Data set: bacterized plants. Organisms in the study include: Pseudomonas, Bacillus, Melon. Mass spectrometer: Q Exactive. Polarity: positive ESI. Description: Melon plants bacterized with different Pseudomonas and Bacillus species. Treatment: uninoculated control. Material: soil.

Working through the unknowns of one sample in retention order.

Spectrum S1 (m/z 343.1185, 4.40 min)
282.0884 11 C17H14O4+•
283.1692 3
297.0753 18 C17H13O5+ (C2H6O lost)
299.0906 12 C17H15O5+ (C2H4O lost)
309.0755 4 C18H13O5+ (CH6O lost)
310.0833 6 C18H14O5+•
313.0703 21 C17H13O6+ (C2H6 lost)
327.0859 8 C18H15O6+ (CH4 lost)
328.0940 10 C18H16O6+•
343.1178 100 precursor
Result: Ion C19H19O6+, likely [M+H]+ of C19H18O6; structure open. Class: Flavonoids.
Ranked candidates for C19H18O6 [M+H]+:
zapotin, COc1cccc(OC)c1-c1cc(=O)c2c(OC)c(OC)ccc2o1: 11%
not listed: 89%

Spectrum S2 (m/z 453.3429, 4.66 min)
95.0855 74 C7H11+
107.0855 65 C8H11+
109.1011 72 C8H13+
119.0855 83 C9H11+
133.1010 51 C10H13+
145.1017 62 C11H13+
159.1170 54 C12H15+
175.1481 49 C13H19+
201.1636 88 C15H21+
210.1854 100 C13H24NO+
Result: Best ion formula, uncertain: C24H45N4O4+. This spectrum alone may not be enough to confirm it.
Ranked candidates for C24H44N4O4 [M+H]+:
O=C1CCCCCNC(=O)CCCCCNC(=O)CCCCCNC(=O)CCCCCN1: 28%
CC1CCCC(=O)NCCCCCC(=O)NCCCCCC(=O)NCCCCCC(=O)N1 (in silico): 3%
not listed: 69%

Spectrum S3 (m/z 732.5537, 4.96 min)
101.0961 10 C6H13O+
115.0756 28 C6H11O2+
117.0910 100 C6H13O2+
175.1332 45 C9H19O3+
184.0743 7
233.1753 20 C12H25O4+
434.8257 6
572.7203 6
603.5459 6
732.5432 9 precursor
Result: [M+NH4]+ of C36H74O13, probably PPG (12), CC(O)COC(C)COC(C)COC(C)COC(C)COC(C)COC(C)COC(C)COC(C)COC(C)COC(C)COC(C)CO. Class: Organooxygen compounds.
Ranked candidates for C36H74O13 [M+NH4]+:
PPG (12), CC(O)COC(C)COC(C)COC(C)COC(C)COC(C)COC(C)COC(C)COC(C)COC(C)COC(C)COC(C)CO: 87%
not listed: 13%

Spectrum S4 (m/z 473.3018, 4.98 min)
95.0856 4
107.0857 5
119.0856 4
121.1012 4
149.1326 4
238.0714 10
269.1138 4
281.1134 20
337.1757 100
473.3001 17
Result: Tentative formulas, best first: C27H41N2O5+ (96% of fragment height). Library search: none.

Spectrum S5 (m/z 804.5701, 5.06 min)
85.0652 1
103.0753 13 C5H11O2+
115.0752 3
117.0909 11 C6H13O2+
131.0703 100 C6H11O3+
175.1334 4
184.0737 2
189.1116 5 C9H17O4+
447.3467 2
Result: Ion C39H82NO15+, likely [M+NH4]+ of C39H78O15; structure open.
Ranked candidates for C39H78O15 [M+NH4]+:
CC(O)COC(C)COC(C)COC(C)COC(C)COC(C)COC(C)COC(C)COC(C)COC(C)COC(C)COC(C)COC(C)C(=O)O (in silico): 7%
CC(O)COC(C)COC(C)COC(C)COC(C)COC(C)COC(C)COC(C)COC(C)COC(C)COC(C)COC(C)COCCC(=O)O: 6%
not listed: 87%

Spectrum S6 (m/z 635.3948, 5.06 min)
95.0852 12 C7H11+
107.0855 13 C8H11+
119.0855 18 C9H11+
133.1012 16 C10H13+
147.0441 100 C9H7O2+
175.1479 15 C13H19+
187.1480 20 C14H19+
201.1636 19 C15H21+
221.1535 19 C14H21O2+
407.3322 13 C29H43O+
Result: [M+H]+ of C39H54O7; a weak lead is 3-O-Coumaroylarjunolic acid, CC1(C)CCC2(C(=O)O)CCC3(C)C(=CCC4C5(C)CC(O)C(OC(=O)C=Cc6ccc(O)cc6)C(C)(CO)C5CCC43C)C2C1 or something close to it.
Ranked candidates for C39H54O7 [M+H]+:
3-O-trans-p-coumaroyltormentic acid, CC1CCC2(C(=O)O)CCC3(C)C(=CCC4C5(C)CC(O)C(OC(=O)C=Cc6ccc(O)cc6)C(C)(C)C5CCC43C)C2C1(C)O: 17%
3-O-Coumaroylarjunolic acid, CC1(C)CCC2(C(=O)O)CCC3(C)C(=CCC4C5(C)CC(O)C(OC(=O)C=Cc6ccc(O)cc6)C(C)(CO)C5CCC43C)C2C1: 4%
CC1(C)CCC2(C(=O)O)CCC3(C)C(=CCC4C5(C)CC(O)C(O)C(C)(COC(=O)C=Cc6ccc(O)cc6)C5CCC43C)C2C1: 4%
3-O-Coumaroylasiatic acid, CC1CCC2(C(=O)O)CCC3(C)C(=CCC4C5(C)CC(O)C(OC(=O)C=Cc6ccc(O)cc6)C(C)(CO)C5CCC43C)C2C1C: 3%
not listed: 72%

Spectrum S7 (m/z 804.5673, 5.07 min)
81.0698 2
103.0756 14 C5H11O2+
115.0750 3
117.0912 12 C6H13O2+
131.0703 100 C6H11O3+
175.1334 6 C9H19O3+
184.0733 4
189.1120 3
435.0376 2
447.3459 3
Result: Ion C39H82NO15+, likely [M+NH4]+ of C39H78O15; structure open.
Ranked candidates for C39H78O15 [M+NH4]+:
CC(O)COC(C)COC(C)COC(C)COC(C)COC(C)COC(C)COC(C)COC(C)COC(C)COC(C)COC(C)COC(C)C(=O)O (in silico): 7%
CC(O)COC(C)COC(C)COC(C)COC(C)COC(C)COC(C)COC(C)COC(C)COC(C)COC(C)COC(C)COCCC(=O)O: 6%
not listed: 87%

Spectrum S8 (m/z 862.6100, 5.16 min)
103.0754 15 C5H11O2+
115.0753 3
117.0910 10 C6H13O2+
131.0703 100 C6H11O3+
175.1331 5 C9H19O3+
189.1120 4
447.3456 2
Result: Best ion formula, uncertain: C42H88NO16+.
Ranked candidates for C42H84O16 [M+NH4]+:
CC(O)COC(C)COC(C)COC(C)COC(C)COC(C)COC(C)COC(C)COC(C)COC(C)COC(C)COC(C)COC(C)COC(C)C(=O)O (in silico): 8%
CC(O)COC(C)COC(C)COC(C)COC(C)COC(C)COC(C)COC(C)COC(C)COC(C)COC(C)COC(C)COC(C)COCCC(=O)O: 5%
not listed: 87%
